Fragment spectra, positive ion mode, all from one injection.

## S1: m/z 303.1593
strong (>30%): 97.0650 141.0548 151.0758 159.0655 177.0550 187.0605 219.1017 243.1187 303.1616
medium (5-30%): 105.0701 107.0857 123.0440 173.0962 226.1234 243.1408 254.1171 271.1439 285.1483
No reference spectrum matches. Formula: undetermined. Neutral losses: H2O to 285.1483. Low-mass fragments fit 159.0655 C7H11O4+, 151.0758 C9H11O2+, 141.0548 C7H9O3+, 123.0440 C7H7O2+, 107.0857 C8H11+, 105.0701 C8H9+, 97.0650 C6H9O+. tR 359 s.

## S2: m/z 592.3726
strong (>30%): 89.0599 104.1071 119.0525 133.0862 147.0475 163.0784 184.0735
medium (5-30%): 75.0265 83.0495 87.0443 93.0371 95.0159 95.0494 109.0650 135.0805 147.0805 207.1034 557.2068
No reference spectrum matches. Formula: undetermined. Low-mass fragments fit 135.0805 C9H11O+, 109.0650 C7H9O+, 104.1071 C5H14NO+, 95.0494 C6H7O+, 89.0599 C4H9O2+, 87.0443 C4H7O2+, 83.0495 C5H7O+. Often a marker: 104.1071 (choline), 89.0599 (polyethylene glycol unit); isomers are possible. tR 363 s.

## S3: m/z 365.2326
strong (>30%): 81.0702 [C6H9+] 91.0544 [C7H7+] 93.0701 [C7H9+] 101.0599 [C5H9O2+] 105.0701 [C8H9+] 107.0857 [C8H11+] 119.0858 [C9H11+] 129.0548 [C6H9O3+] 131.0857 [C10H11+] 133.1013 135.1170 [C10H15+] 145.1013 171.1170 [C13H15+] 195.1171 [C15H15+] 237.1641 [C18H21+] 261.1645 [C20H21+] 279.1748 [C20H23O+] 311.2009 [C21H27O2+]
C21H33O5+; most likely C21H32O5 as [M+H]+. No structure assigned. tR 365 s.

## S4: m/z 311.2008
strong (>30%): 95.0493 [C6H7O+] 101.0598 [C5H9O2+] 105.0700 [C8H9+] 109.0650 [C7H9O+] 119.0857 [C9H11+] 145.1013 173.0963 [C12H13O+] 187.1122 [C13H15O+] 191.1065 [C12H15O2+] 205.1221 [C13H17O2+] 233.1167 237.1651 247.1329 261.1651 275.1282 279.1778 293.1388 311.2022 [precursor]
Ion formula probably C21H27O2+. tR 366 s.

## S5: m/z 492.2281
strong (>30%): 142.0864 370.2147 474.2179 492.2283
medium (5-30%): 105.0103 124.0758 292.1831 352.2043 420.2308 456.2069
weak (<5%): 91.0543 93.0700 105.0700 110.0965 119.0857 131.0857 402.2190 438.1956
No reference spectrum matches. Ranked ion formulas (unconfirmed): C24H40Cl2NO5+, score 0.13. Neutral losses: H2O to 474.2179, 2 H2O to 456.2069. Low-mass fragments fit 142.0864 C7H12NO2+, 124.0758 C7H10NO+. tR 369 s.

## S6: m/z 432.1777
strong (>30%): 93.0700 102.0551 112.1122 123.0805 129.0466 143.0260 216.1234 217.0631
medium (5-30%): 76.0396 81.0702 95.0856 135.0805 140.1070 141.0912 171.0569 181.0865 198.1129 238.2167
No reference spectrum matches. Ranked ion formulas (unconfirmed): C19H31NO8P+, score 0.38. Low-mass fragments fit 141.0912 C8H13O2+, 140.1070 C8H14NO+, 135.0805 C9H11O+, 123.0805 C8H11O+, 112.1122 C7H14N+, 102.0551 C4H8NO2+, 95.0856 C7H11+, 93.0700 C7H9+, 81.0702 C6H9+, 76.0396 C2H6NO2+. tR 383 s.

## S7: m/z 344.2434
strong (>30%): 158.1178 [C8H16NO2+] 176.1283 [C8H18NO3+] 326.2330 [C18H32NO4+]
medium (5-30%): 81.0701 [C6H9+] 107.0856 [C8H11+] 119.0857 [C9H11+] 133.1013 136.1122 [C9H14N+] 140.1071 [C8H14NO+] 249.1125 277.1076 281.1388 291.1596 295.1182 308.2226 [C18H30NO3+] 309.1336 309.1699 327.1440
C18H34NO5+; most likely C18H33NO5 as [M+H]+. No structure assigned. tR 386 s.

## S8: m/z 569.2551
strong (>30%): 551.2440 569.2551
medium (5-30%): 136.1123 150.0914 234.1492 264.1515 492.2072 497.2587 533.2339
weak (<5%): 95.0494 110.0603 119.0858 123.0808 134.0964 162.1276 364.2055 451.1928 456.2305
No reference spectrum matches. Ranked ion formulas (unconfirmed): C23H41N2O14+, score 0.75; C36H33N4O3+, score 0.21. Top candidate: [M+H]+ of C23H40N2O14. Assuming C23H41N2O14+: peaks explained: 551.2440 C23H39N2O13+, 533.2339 C23H37N2O12+, 497.2587 C22H41O12+, 492.2072 C21H34NO12+, 451.1928 C18H31N2O11+, 234.1492 C14H20NO2+, 162.1276 C11H16N+, 150.0914 C9H12NO+, 136.1123 C9H14N+, 134.0964 C9H12N+, 123.0808 C8H11O+, 119.0858 C9H11+, 110.0603 C6H8NO+, 95.0494 C6H7O+. Neutral losses: H2O to 551.2440, 2 H2O to 533.2339. tR 389 s.

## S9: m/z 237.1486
strong (>30%): 237.1488 [precursor]
medium (5-30%): 121.0649 [C8H9O+] 135.0806 [C9H11O+] 159.1171 [C12H15+] 161.0600 163.0756 [C10H11O2+] 177.0913 [C11H13O2+] 177.1275 [C12H17O+] 181.0861 [C10H13O3+] 219.1024 219.1376 [C14H19O2+]
weak (<5%): 107.0857 [C8H11+] 109.0649 [C7H9O+] 111.0806 [C7H11O+] 119.0857 [C9H11+] 131.0857 [C10H11+] 137.0599 [C8H9O2+] 191.1070 [C12H15O2+]
C14H21O3+; most likely C14H20O3 as [M+H]+. No structure assigned. tR 391 s.

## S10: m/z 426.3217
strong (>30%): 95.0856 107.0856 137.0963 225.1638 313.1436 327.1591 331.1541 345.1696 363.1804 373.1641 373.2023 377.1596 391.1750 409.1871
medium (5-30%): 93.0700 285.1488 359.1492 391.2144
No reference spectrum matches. Formula: undetermined. Low-mass fragments fit 137.0963 C9H13O+, 107.0856 C8H11+, 95.0856 C7H11+, 93.0700 C7H9+. tR 406 s.

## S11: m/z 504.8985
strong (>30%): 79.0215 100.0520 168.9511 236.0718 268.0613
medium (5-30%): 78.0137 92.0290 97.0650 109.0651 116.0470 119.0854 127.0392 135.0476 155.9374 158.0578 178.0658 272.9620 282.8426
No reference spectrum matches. Formula: undetermined. Low-mass fragments fit 127.0392 C6H7O3+, 119.0854 C9H11+, 109.0651 C7H9O+, 97.0650 C6H9O+. tR 415 s.

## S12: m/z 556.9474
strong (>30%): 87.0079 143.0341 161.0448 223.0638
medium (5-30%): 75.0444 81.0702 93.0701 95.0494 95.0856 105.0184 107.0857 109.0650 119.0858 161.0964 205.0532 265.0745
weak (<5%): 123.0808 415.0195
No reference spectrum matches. Formula: undetermined. Low-mass fragments fit 161.0448 C6H9O5+, 143.0341 C6H7O4+, 119.0858 C9H11+, 109.0650 C7H9O+, 107.0857 C8H11+, 105.0184 C3H5O4+, 95.0856 C7H11+, 95.0494 C6H7O+, 93.0701 C7H9+, 87.0079 C3H3O3+, 81.0702 C6H9+, 75.0444 C3H7O2+. tR 417 s.

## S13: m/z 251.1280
strong (>30%): 182.0497 183.0532 191.1066 [C12H15O2+] 233.1177 [C14H17O3+]
medium (5-30%): 107.0856 [C8H11+] 131.0857 [C10H11+] 133.1013 145.1014 149.0963 [C10H13O+] 159.1172 [C12H15+] 173.0964 [C12H13O+] 177.0912 [C11H13O2+] 181.0230 187.1120 [C13H15O+] 195.0519 205.1227 [C13H17O2+] 219.1019 [C13H15O3+] 233.1535
Composition C14H19O4+; not identified further. tR 417 s.

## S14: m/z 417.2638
strong (>30%): 93.0701 [C7H9+] 95.0493 [C6H7O+] 95.0857 [C7H11+] 105.0701 [C8H9+] 107.0856 [C8H11+] 109.0650 [C7H9O+] 109.1014 [C8H13+] 119.0856 [C9H11+] 131.0858 [C10H11+] 135.0806 [C9H11O+] 149.0964 [C10H13O+] 165.1277 [C11H17O+] 175.1118 [C12H15O+] 177.0912 [C11H13O2+] 219.1380 [C14H19O2+] 313.2166 [C21H29O2+] 381.1663 399.2578
Ion formula probably C25H37O5+. tR 418 s.

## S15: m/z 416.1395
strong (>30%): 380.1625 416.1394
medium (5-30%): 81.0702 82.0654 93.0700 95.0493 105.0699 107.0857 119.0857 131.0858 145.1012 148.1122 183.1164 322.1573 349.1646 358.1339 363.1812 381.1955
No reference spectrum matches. Formula: undetermined. Neutral losses: HCl to 380.1625. Low-mass fragments fit 148.1122 C10H14N+, 131.0858 C10H11+, 119.0857 C9H11+, 107.0857 C8H11+, 105.0699 C8H9+, 95.0493 C6H7O+, 93.0700 C7H9+, 82.0654 C5H8N+, 81.0702 C6H9+. tR 420 s.

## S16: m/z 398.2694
strong (>30%): 82.0653 [C5H8N+] 121.0285 [C7H5O2+] 145.1013 157.1012 [C12H13+] 363.1800 398.2688 [precursor]
medium (5-30%): 81.0701 [C6H9+] 105.0700 [C8H9+] 107.0857 [C8H11+] 109.0650 [C7H9O+] 119.0856 [C9H11+] 122.0318 133.1013 159.1170 [C12H15+] 171.1167 [C13H15+] 317.1746 345.1692 381.1909
Ion formula probably C25H36NO3+. tR 441 s.

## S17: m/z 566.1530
strong (>30%): 95.0491 [C6H7O+] 95.0856 [C7H11+] 107.0858 142.0866 [C7H12NO2+] 462.1487 548.1432 [C29H21F3N3O5+] 566.1525 [precursor]
medium (5-30%): 97.0649 [C6H9O+] 109.0649 [C7H9O+] 109.1013 [C8H13+] 119.0856 [C9H11+] 121.0649 [C8H9O+] 121.1016 123.0806 [C8H11O+] 133.1010 135.0804 [C9H11O+] 145.1015 149.0966
Ion formula probably C29H23F3N3O6+. tR 448 s.

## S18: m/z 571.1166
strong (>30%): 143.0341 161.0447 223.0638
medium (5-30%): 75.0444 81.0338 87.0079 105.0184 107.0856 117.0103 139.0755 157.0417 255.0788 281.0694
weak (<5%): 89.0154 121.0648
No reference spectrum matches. Formula: undetermined. Low-mass fragments fit 161.0447 C6H9O5+, 143.0341 C6H7O4+, 139.0755 C8H11O2+, 107.0856 C8H11+, 105.0184 C3H5O4+, 87.0079 C3H3O3+, 81.0338 C5H5O+, 75.0444 C3H7O2+. tR 448 s.

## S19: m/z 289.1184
strong (>30%): 116.0707 [C5H10NO2+] 271.1083 [C15H15N2O3+] 289.1183 [precursor]
medium (5-30%): 109.0649 [C7H9O+] 151.0757 [C9H11O2+] 213.1275 229.1588 231.1382 240.1315 243.1140 [C14H15N2O2+] 261.1241 [C14H17N2O3+] 271.1699
weak (<5%): 145.1014 173.0962 [C12H13O+] 185.1328 [C14H17+] 187.1117 [C13H15O+] 195.1171 229.1219
C15H17N2O4+; most likely C15H16N2O4 as [M+H]+. No structure assigned. A better scan would help confirm this. tR 450 s.

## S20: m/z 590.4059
strong (>30%): 114.0552 [C5H8NO2+] 558.3798 [C33H52NO6+] 590.4064 [precursor]
medium (5-30%): 93.0701 [C7H9+] 95.0493 [C6H7O+] 95.0856 [C7H11+] 96.0446 [C5H6NO+] 105.0701 [C8H9+] 107.0859 [C8H11+] 119.0856 [C9H11+] 131.0858 [C10H11+] 133.1015 135.0808 [C9H11O+] 136.1123 [C9H14N+] 143.0863 [C11H11+] 145.1013 196.1336 [C11H18NO2+] 540.3710
C34H56NO7+; most likely C34H55NO7 as [M+H]+. No structure assigned. tR 454 s.

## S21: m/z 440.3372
strong (>30%): 440.3379 [precursor]
medium (5-30%): 81.0701 [C6H9+] 93.0700 [C7H9+] 95.0492 [C6H7O+] 95.0856 [C7H11+] 107.0857 [C8H11+] 109.0650 [C7H9O+] 109.1013 [C8H13+] 119.0856 [C9H11+] 121.1013 [C9H13+] 133.1011 137.0962 [C9H13O+] 345.1704 359.1860 387.1746 391.1741 405.1892 423.2070
Ion formula probably C25H46NO5+. tR 463 s.

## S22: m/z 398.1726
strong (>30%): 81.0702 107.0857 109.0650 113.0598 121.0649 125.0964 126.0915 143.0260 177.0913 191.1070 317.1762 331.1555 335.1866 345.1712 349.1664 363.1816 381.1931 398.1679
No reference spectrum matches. Formula: undetermined. Low-mass fragments fit 126.0915 C7H12NO+, 125.0964 C8H13O+, 121.0649 C8H9O+, 113.0598 C6H9O2+, 109.0650 C7H9O+, 107.0857 C8H11+, 81.0702 C6H9+. tR 467 s.

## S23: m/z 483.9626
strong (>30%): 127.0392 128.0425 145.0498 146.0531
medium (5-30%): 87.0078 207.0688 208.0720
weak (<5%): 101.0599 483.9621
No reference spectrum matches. Formula: undetermined. Low-mass fragments fit 145.0498 C6H9O4+, 127.0392 C6H7O3+, 87.0078 C3H3O3+. tR 469 s.

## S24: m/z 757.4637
strong (>30%): 697.4431 [C40H61N2O8+] 757.4643 [precursor]
medium (5-30%): 661.4237 [C40H57N2O6+] 679.4327 [C40H59N2O7+]
weak (<5%): 95.0491 131.0858 643.4126 [C40H55N2O5+] 739.4510
C42H65N2O10+; most likely C42H64N2O10 as [M+H]+. No structure assigned. tR 470 s.
Chance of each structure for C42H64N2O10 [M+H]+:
CNCCNCC1(O)C2OC(=O)C=C2C2C(CC3(O)C2(C)CCC2C3(O)CC3CC(C(C)C4CCCC4)CCC4C(O)CCC2(C=O)C34OC(C)=O)C1O (in silico) (0.05)
CNCCNCC1(O)C2OC(=O)C=C2C2C(CC3(OC(C)=O)C2(C)CCC2C3(O)CC3CC(C(C)C4CCCC4)CCC4C(O)CCC2(C=O)C34O)C1O (in silico) (0.03)
CNCCNCC1(O)C2OC(=O)C=C2C2C(CC3(O)C2(C)CCC2C3(O)CC3CC(C(C)C4CCCC4)CCC4C(OC(C)=O)CCC2(C=O)C34O)C1O (in silico) (0.03)
not listed (0.89)

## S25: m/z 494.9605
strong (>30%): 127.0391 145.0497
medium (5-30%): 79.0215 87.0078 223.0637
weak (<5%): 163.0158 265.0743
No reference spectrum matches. Formula: undetermined. Low-mass fragments fit 145.0497 C6H9O4+, 127.0391 C6H7O3+, 87.0078 C3H3O3+. tR 473 s.

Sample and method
Source given for the study: Ocean Environmental Samples
MS platform: Q Exactive
Run details: method: Q Exactive LC-MS
Data set: 220420 PlumesBlooms EnvMetabOrbi
Repository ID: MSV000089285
